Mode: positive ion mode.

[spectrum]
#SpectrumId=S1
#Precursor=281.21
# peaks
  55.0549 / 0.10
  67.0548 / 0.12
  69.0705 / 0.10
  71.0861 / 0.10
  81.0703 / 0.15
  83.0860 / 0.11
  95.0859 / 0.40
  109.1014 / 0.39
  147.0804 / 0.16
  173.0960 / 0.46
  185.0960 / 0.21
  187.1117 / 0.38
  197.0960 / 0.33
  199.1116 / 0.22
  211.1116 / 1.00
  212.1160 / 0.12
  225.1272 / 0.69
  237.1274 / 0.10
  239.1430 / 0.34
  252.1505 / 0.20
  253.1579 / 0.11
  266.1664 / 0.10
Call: Small ions: 109.1014 C8H13+, 95.0859 C7H11+, 83.0860 C6H11+, 81.0703 C6H9+, 71.0861 C5H11+, 69.0705 C5H9+, 67.0548 C5H7+, 55.0549 C4H7+. No confident formula. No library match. Elutes at 332 s.

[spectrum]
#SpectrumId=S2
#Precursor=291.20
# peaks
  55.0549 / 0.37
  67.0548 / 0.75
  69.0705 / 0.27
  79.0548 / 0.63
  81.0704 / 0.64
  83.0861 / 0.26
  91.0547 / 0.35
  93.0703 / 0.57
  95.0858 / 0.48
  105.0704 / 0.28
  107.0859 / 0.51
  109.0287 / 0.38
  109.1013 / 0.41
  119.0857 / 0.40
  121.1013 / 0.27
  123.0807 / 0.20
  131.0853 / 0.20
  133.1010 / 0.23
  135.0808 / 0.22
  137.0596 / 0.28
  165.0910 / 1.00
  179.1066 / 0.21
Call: Small ions: 91.0547 C7H7+, 83.0861 C6H11+, 81.0704 C6H9+, 79.0548 C6H7+, 69.0705 C5H9+, 67.0548 C5H7+, 55.0549 C4H7+. Commonly read as 91.0547 (benzyl or tropylium), though other structures fit. No confident formula. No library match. Elutes at 334 s.

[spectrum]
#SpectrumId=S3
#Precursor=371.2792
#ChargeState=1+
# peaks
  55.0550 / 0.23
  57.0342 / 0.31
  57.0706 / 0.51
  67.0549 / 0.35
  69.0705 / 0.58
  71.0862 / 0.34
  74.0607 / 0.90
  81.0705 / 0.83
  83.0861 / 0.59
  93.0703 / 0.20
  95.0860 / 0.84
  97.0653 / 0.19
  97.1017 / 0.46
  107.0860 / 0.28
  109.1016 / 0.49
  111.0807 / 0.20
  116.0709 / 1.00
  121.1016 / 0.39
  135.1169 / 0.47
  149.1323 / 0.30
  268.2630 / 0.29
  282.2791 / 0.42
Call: Small ions: 149.1323 C11H17+, 135.1169 C10H15+, 116.0709 C5H10NO2+, 111.0807 C7H11O+, 109.1016 C8H13+, 107.0860 C8H11+, 97.1017 C7H13+, 97.0653 C6H9O+, 95.0860 C7H11+, 93.0703 C7H9+, 83.0861 C6H11+, 81.0705 C6H9+, 74.0607 C3H8NO+, 71.0862 C5H11+, 69.0705 C5H9+, 67.0549 C5H7+, 57.0706 C4H9+, 57.0342 C3H5O+, 55.0550 C4H7+. No confident formula. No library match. Elutes at 334 s.

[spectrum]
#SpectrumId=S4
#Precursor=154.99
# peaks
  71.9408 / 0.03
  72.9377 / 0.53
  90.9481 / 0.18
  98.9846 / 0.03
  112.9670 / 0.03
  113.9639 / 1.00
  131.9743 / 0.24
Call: Likely inorganic or metal-containing ion. Elutes at 334 s.

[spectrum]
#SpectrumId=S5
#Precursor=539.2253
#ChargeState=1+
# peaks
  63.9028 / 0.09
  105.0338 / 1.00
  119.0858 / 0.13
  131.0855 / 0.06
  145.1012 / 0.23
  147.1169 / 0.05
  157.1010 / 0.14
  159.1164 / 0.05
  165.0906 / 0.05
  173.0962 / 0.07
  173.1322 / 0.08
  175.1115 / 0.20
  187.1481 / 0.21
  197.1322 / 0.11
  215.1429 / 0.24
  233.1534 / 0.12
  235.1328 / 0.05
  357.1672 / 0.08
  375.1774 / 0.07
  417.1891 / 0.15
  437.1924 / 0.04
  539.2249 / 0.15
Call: Small ions: 173.1322 C13H17+, 157.1010 C12H13+, 147.1169 C11H15+, 145.1012 C11H13+, 131.0855 C10H11+, 119.0858 C9H11+. No confident formula. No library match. Elutes at 335 s.

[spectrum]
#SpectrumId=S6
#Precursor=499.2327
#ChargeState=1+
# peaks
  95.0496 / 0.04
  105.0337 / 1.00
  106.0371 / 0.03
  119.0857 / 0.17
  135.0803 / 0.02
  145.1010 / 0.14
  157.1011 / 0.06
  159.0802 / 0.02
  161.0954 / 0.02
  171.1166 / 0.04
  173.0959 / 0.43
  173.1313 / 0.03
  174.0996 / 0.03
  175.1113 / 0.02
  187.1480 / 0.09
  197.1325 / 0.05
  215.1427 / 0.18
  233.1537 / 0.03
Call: Small ions: 157.1011 C12H13+, 145.1010 C11H13+, 119.0857 C9H11+. No confident formula. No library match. Elutes at 335 s.

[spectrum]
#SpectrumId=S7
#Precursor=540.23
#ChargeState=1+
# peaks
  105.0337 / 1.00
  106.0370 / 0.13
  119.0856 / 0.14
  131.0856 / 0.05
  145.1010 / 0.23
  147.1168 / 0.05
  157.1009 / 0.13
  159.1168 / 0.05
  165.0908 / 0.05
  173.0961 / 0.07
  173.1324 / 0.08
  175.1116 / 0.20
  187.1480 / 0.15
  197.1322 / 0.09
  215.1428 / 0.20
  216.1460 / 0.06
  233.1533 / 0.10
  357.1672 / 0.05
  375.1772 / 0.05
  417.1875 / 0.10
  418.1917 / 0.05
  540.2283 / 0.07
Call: Likely formula C28H36O9 ([M+Na]+, ion C28H36NaO9+). What was isolated is the M+1 isotope of that ion. Elutes at 335 s.

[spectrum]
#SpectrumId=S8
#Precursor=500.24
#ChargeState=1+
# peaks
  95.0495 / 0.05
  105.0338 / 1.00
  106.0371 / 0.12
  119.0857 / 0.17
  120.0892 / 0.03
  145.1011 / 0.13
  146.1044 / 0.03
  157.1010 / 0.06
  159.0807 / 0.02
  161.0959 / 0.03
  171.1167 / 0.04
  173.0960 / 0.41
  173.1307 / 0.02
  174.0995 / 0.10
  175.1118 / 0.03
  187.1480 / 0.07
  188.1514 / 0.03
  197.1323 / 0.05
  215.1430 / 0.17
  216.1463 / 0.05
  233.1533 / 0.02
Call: Small ions: 157.1010 C12H13+, 145.1011 C11H13+, 119.0857 C9H11+, 95.0495 C6H7O+. No confident formula. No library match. Elutes at 335 s.

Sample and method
Sample origin: Euphorbiaceae
Mass spectrometer: Q-Exactive Plus
Preparation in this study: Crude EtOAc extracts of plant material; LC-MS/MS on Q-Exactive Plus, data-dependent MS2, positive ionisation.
Material: plant crude extract
Setting: New Caledonia
Method: Q-Exactive Plus, ddMS2, positive mode
Extract: ethyl acetate
Data set: New Caledonian Euphorbiaceae part2
